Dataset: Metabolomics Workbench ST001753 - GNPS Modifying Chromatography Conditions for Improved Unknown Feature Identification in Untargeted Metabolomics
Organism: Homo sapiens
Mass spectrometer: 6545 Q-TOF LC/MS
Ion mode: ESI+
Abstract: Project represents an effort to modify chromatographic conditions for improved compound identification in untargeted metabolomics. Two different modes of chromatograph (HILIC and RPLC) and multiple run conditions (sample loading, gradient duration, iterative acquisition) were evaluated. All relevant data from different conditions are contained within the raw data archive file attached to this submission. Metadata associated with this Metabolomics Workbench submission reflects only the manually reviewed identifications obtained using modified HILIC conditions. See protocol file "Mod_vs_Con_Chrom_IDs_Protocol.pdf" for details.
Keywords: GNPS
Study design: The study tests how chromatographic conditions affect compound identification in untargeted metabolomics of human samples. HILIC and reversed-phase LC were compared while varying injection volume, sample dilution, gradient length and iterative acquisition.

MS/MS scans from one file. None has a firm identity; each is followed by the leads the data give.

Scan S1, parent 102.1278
41.0387;150 C3H5+ (loss of C3H11N) / 44.0497;154 C2H6N+ (loss of C4H10) / 46.0290;71 / 46.0652;577 C2H8N+ (loss of C4H8) / 58.0652;999 C3H8N+ (loss of C3H8) / 72.0805;192 C4H10N+ (loss of C2H6) / 74.0965;469 C4H12N+ (loss of C2H4) / 102.1271;680 C6H16N+ precursor
Annotation?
[M+H]+ of C6H15N, probably Triethylamine, CCN(CC)CC. Likely class: Organonitrogen compounds.
Chance of each structure for C6H15N [M+H]+: Triethylamine, CCN(CC)CC (80%); other (20%)

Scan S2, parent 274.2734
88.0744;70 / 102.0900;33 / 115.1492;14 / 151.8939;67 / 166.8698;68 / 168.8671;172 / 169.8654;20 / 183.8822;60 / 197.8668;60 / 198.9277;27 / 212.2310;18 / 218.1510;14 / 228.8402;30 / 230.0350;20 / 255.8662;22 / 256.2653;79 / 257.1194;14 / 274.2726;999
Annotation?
Composition C16H36NO2+; not identified further.

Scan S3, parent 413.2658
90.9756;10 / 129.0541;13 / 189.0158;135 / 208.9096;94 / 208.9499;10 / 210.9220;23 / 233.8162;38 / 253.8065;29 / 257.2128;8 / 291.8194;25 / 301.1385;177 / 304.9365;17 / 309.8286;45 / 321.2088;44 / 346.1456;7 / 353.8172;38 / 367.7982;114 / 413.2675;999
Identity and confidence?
[M+Na]+ of C24H38O4; a weak lead is Diisooctyl phthalate, CC(C)CCCCCOC(=O)c1ccccc1C(=O)OCCCCCC(C)C or something close to it.
